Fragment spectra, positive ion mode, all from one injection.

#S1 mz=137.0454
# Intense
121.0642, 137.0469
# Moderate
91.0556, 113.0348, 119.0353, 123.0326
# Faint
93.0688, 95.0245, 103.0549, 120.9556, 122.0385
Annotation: Ion formula probably C5H5N4O+. This scan alone may not settle the call. Much of the strong signal is not assigned to this ion. RT 0.5 min.

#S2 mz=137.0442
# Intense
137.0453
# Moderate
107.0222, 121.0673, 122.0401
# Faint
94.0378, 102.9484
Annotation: Ion formula C4H9O5+; adduct and structure open. This scan alone may not settle the call. RT 0.6 min.

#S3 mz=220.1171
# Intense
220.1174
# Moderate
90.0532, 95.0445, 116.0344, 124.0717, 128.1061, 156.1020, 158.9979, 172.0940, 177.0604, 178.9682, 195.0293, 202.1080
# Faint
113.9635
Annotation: Ion formula probably C9H18NO5+. This scan alone may not settle the call. RT 1.0 min.

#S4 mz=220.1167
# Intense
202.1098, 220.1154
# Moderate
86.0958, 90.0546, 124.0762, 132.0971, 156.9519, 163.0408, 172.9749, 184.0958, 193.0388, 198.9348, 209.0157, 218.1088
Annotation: Precursor loses 2 H2O to 184.0958. Fragments with one fitting formula: 90.0546 C3H8NO2+, 86.0958 C5H12N+. Commonly read as 86.0958 (leucine or isoleucine immonium), though other structures fit. RT 1.0 min.

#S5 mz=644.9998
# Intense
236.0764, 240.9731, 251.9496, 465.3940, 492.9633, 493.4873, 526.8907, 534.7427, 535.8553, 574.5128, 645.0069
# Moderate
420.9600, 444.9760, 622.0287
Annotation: Reads as inorganic or metal-containing ion. Confidence 0.65. RT 1.3 min.

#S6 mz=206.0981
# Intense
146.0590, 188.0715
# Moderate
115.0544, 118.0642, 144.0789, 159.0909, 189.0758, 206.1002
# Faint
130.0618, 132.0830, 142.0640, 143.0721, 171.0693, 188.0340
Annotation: Fragments with one fitting formula: 115.0544 C9H7+. RT 1.6 min.

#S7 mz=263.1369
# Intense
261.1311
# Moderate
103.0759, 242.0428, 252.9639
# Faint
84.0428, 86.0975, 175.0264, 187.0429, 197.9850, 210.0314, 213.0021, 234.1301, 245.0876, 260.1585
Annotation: Ion formula probably C12H20N2NaO3+. Another ion of the same compound would help confirm this. RT 1.9 min.

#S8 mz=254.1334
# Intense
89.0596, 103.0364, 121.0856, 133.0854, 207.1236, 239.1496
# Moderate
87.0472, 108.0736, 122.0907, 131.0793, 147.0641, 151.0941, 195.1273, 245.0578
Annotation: Fragments with one fitting formula: 121.0856 C5H13O3+, 89.0596 C4H9O2+. Commonly read as 89.0596 (polyethylene glycol unit), though other structures fit. RT 1.9 min.

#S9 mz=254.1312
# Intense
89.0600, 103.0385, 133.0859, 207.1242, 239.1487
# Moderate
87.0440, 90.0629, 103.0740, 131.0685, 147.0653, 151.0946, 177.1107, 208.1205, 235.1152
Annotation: Not annotated. RT 1.9 min.

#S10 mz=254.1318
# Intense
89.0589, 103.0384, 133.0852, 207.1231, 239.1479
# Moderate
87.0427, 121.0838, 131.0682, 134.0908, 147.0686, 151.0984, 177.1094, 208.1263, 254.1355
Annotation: No confident match or formula. RT 1.9 min.

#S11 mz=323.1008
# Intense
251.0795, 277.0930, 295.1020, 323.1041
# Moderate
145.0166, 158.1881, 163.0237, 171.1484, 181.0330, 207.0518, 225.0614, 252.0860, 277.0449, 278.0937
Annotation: Ion formula probably C11H20N2O7P+. This scan alone may not settle the call. RT 1.9 min.

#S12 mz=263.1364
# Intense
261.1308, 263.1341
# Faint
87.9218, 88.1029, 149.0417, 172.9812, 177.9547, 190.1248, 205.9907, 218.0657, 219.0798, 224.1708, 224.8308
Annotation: Ion formula probably C12H20N2NaO3+. Another ion of the same compound would help confirm this. RT 1.9 min.

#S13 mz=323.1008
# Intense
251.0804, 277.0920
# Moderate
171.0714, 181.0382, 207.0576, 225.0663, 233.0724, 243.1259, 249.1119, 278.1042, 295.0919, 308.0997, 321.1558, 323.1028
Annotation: Reads as metal adduct ion. Confidence 0.51. RT 2.0 min.

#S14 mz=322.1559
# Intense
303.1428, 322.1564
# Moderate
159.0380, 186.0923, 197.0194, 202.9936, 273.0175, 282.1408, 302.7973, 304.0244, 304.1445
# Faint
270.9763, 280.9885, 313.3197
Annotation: Ion formula probably C19H20N3O2+. This scan alone may not settle the call. RT 2.1 min.

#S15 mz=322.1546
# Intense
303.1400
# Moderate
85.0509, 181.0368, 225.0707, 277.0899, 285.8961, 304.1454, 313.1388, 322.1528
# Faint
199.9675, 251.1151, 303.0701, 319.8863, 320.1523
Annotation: Ion formula probably C19H20N3O2+. This scan alone may not settle the call. RT 2.1 min.

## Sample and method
Sample origin: Homo sapiens
Instrument: maXis impact HD
Study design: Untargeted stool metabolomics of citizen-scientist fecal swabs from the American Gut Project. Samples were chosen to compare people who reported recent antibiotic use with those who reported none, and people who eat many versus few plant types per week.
Material: stool (fecal swab)
Extract: 90% ethanol-water
Method: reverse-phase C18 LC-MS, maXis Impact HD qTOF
Title: American Gut Phase 1 - Metabolomics
